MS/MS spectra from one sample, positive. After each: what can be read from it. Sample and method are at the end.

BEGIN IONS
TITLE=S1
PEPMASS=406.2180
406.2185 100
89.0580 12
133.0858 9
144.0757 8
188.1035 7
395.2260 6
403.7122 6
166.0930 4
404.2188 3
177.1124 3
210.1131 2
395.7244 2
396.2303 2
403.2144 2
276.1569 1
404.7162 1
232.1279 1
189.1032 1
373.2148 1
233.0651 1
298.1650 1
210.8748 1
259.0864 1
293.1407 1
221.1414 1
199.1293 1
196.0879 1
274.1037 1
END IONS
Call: Likely magnesium adduct ion: MgC16H35N4O4Cl+. Confidence 0.51. Observed at 3.2 min.

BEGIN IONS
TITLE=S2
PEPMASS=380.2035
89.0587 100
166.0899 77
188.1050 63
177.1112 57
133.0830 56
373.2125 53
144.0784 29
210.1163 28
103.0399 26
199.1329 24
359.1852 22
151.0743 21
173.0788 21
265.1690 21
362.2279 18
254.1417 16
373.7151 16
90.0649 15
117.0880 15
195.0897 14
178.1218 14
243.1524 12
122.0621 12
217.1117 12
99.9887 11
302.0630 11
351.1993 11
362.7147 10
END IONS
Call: Likely magnesium adduct ion: MgC17H30N3O5+. Confidence 0.62. Observed at 3.2 min.

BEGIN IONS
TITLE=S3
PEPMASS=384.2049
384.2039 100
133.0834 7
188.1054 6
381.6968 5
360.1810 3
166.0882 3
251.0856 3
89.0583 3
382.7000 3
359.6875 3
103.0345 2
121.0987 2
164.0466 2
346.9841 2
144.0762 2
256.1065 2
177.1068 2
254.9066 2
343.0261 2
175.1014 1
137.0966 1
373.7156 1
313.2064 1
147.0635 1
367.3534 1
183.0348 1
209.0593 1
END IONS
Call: Small ions: 144.0762 C5H10N3O2+, 137.0966 C9H13O+. Observed at 3.2 min.

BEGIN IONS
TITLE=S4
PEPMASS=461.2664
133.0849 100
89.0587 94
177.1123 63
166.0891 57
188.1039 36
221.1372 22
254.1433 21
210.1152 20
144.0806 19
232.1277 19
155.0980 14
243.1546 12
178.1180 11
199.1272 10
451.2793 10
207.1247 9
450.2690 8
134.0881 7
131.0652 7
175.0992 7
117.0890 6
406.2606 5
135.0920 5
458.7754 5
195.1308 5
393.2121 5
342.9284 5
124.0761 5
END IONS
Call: Small ions: 144.0806 C10H10N+, 89.0587 C4H9O2+. Observed at 3.3 min.

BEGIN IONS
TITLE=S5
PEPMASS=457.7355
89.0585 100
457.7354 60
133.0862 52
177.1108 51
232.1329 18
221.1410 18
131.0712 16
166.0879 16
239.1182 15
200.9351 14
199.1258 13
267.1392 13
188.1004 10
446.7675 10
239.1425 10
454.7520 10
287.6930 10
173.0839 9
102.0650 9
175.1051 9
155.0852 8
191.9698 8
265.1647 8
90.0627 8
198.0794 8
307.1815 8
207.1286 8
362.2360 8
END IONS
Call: Small ions: 155.0852 C12H11+, 133.0862 C6H13O3+, 89.0585 C4H9O2+. Observed at 3.3 min.

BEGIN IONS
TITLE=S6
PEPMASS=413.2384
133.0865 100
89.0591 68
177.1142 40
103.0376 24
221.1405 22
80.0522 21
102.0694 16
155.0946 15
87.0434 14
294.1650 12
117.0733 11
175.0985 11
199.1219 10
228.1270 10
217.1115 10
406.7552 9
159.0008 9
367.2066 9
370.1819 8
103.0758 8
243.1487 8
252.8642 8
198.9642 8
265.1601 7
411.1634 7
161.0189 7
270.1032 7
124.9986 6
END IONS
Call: Likely magnesium adduct ion: MgC15H39N3O6S+. Confidence 0.61. Observed at 3.3 min.

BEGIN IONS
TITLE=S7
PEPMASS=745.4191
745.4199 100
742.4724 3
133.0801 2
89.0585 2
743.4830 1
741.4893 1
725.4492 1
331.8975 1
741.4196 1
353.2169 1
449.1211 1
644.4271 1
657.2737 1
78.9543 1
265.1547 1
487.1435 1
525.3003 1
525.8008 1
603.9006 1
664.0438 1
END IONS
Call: Ion formula probably C32H66NaO17+. A better scan would help confirm this. Observed at 3.2 min.

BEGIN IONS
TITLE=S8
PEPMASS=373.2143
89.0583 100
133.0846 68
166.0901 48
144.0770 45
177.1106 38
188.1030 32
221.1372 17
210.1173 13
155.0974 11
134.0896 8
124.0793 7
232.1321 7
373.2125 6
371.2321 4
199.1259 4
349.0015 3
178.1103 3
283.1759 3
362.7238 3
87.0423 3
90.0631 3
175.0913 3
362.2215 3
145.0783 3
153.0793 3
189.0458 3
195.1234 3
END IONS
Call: Likely magnesium adduct ion: MgC11H33N4O8+. Confidence 0.58. Observed at 3.1 min.

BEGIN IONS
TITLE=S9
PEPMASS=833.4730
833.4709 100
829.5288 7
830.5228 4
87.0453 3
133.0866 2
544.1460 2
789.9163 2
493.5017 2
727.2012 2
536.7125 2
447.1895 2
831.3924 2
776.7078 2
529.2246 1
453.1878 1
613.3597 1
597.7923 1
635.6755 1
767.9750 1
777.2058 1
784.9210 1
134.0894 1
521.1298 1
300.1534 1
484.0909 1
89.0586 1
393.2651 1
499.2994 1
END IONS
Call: Ion formula probably C36H74NaO19+. Another ion of the same compound would help confirm this. Observed at 3.3 min.

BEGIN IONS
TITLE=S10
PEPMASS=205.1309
205.1318 100 precursor
178.1199 21 C9H17NNaO+ (HCN lost)
124.1125 3 C8H14N+ (C2H4NNaO lost)
147.0868 2
179.0568 2
157.0124 1
196.1320 1
138.9885 1
END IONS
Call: Ion formula C10H18N2NaO+; adduct and structure open. A better scan would help confirm this. Confidence 0.92. Observed at 3.2 min.

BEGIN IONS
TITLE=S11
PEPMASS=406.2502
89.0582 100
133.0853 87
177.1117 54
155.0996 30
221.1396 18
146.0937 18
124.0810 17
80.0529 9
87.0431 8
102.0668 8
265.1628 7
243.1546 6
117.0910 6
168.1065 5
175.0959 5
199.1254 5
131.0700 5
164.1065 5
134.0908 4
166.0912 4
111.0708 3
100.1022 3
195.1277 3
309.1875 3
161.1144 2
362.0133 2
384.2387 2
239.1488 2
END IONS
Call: Small ions: 117.0910 C6H13O2+, 87.0431 C4H7O2+. Observed at 3.2 min.

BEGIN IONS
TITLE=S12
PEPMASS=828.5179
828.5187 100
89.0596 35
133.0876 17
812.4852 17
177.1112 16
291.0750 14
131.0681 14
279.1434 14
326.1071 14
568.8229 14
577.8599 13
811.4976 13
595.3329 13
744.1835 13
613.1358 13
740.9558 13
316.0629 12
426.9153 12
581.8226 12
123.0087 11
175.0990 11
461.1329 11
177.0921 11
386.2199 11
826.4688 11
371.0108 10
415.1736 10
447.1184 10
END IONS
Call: Ion formula probably C36H78NO19+. Observed at 3.3 min.

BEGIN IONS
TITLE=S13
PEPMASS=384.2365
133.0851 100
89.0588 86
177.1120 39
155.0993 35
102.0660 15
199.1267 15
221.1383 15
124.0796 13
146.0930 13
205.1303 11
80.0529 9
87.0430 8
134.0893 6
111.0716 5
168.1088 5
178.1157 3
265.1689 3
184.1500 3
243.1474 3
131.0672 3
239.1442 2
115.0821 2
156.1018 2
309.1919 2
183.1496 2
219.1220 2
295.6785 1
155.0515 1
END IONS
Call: Small ions: 89.0588 C4H9O2+, 87.0430 C4H7O2+. Observed at 3.2 min.

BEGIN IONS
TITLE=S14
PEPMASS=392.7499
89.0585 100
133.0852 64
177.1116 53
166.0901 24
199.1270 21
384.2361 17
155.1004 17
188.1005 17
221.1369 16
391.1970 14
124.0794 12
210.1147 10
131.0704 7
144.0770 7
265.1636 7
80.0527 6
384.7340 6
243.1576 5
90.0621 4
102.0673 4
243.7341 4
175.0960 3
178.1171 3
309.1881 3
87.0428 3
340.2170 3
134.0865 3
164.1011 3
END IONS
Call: Small ions: 131.0704 C6H11O3+, 89.0585 C4H9O2+. Observed at 3.2 min.

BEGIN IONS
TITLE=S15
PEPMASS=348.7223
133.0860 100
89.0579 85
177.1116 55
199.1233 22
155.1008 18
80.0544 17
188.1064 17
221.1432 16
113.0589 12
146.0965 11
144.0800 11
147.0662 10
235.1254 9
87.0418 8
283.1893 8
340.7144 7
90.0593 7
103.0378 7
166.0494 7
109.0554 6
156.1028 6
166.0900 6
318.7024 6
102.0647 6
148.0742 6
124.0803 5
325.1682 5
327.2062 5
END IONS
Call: Small ions: 146.0965 C10H12N+, 144.0800 C10H10N+, 133.0860 C6H13O3+, 103.0378 C4H7O3+. Observed at 3.1 min.

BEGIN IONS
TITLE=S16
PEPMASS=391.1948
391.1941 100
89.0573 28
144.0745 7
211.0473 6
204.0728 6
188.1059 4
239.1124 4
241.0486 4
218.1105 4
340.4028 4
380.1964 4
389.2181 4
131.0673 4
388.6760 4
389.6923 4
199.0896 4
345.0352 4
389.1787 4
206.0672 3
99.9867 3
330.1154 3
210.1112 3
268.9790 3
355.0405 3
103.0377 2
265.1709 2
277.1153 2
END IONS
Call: Ion formula probably C16H32NaO9+. Another ion of the same compound would help confirm this. Observed at 3.2 min.

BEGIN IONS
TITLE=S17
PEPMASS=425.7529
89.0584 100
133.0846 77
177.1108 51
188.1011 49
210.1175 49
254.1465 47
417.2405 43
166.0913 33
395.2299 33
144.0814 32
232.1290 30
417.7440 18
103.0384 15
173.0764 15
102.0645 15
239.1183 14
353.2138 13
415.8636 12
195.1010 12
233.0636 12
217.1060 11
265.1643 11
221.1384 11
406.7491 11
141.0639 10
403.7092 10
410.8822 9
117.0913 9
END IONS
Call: Small ions: 144.0814 C10H10N+, 117.0913 C6H13O2+, 103.0384 C4H7O3+. Observed at 3.3 min.

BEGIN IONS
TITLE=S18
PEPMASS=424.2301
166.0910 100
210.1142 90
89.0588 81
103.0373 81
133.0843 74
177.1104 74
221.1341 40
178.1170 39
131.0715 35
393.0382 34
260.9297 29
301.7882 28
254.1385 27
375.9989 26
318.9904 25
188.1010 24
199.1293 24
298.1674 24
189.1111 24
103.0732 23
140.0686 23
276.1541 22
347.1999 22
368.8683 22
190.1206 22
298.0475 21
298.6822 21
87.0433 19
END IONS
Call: Ion formula probably C22H34NO7+. A better scan would help confirm this. Some main peaks are unassigned, so the spectrum may be mixed. Observed at 3.3 min.

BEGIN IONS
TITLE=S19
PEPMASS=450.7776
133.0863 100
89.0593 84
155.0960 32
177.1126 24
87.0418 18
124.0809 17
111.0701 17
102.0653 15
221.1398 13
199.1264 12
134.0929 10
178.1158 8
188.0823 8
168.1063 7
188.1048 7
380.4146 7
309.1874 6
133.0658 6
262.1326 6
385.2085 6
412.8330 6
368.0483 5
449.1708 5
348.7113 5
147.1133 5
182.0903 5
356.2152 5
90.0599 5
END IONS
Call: Small ions: 133.0863 C6H13O3+, 102.0653 C3H8N3O+, 89.0593 C4H9O2+. Observed at 3.4 min.

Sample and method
Source: Homo sapiens
MS platform: maXis impact HD
Preparation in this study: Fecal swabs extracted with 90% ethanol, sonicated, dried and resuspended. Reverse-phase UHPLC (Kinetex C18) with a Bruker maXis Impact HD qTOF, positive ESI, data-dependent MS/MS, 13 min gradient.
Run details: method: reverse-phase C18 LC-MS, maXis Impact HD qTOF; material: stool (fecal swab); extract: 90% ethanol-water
Dataset: American Gut Phase 1 - Metabolomics
Tags: human, stool, fecal, metabolome
